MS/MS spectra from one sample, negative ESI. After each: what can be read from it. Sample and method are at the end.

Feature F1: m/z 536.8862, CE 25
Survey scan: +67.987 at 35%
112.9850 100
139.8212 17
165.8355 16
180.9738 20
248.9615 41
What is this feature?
Likely inorganic or metal-containing ion. Eluted at 19.5 min.

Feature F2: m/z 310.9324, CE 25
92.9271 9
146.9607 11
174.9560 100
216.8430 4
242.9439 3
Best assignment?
Likely inorganic or metal-containing ion. The spectrum may be mixed. Eluted at 19.5 min.

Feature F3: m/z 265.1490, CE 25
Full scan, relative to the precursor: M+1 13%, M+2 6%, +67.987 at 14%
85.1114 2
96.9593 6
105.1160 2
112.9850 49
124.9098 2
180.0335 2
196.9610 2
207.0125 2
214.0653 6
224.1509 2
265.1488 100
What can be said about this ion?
Likely inorganic or metal-containing ion. Eluted at 20.0 min.

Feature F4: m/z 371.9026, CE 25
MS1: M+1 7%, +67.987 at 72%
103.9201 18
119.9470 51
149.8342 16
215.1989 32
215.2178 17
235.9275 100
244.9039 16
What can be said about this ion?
Likely inorganic or metal-containing ion. Eluted at 20.1 min.

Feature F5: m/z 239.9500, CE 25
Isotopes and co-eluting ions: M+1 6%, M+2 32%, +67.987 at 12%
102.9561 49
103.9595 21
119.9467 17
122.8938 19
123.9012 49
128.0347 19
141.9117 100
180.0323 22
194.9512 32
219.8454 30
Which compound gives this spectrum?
Likely inorganic or metal-containing ion. Eluted at 20.1 min.

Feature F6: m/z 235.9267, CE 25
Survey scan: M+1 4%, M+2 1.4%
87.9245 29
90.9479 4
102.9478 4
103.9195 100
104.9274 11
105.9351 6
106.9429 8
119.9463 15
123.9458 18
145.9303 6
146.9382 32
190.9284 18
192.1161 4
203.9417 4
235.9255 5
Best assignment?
Likely inorganic or metal-containing ion. Eluted at 20.1 min.

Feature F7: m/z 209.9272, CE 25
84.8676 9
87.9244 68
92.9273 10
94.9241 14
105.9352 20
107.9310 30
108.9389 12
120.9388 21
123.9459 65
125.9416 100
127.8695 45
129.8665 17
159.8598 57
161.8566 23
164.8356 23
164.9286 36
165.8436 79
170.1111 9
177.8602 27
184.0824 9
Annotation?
Likely inorganic or metal-containing ion. Eluted at 20.1 min.

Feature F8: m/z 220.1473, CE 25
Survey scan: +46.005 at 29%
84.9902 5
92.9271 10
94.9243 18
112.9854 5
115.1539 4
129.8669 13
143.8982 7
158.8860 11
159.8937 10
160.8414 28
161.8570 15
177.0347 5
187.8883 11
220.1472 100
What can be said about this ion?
Likely inorganic or metal-containing ion. Eluted at 20.1 min.

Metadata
Species: Homo sapiens
Mass spectrometer: ABI Sciex 6600 TripleTOF
Strain: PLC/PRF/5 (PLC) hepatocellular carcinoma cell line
Genotype: wild type
Material: Cultured cells
Run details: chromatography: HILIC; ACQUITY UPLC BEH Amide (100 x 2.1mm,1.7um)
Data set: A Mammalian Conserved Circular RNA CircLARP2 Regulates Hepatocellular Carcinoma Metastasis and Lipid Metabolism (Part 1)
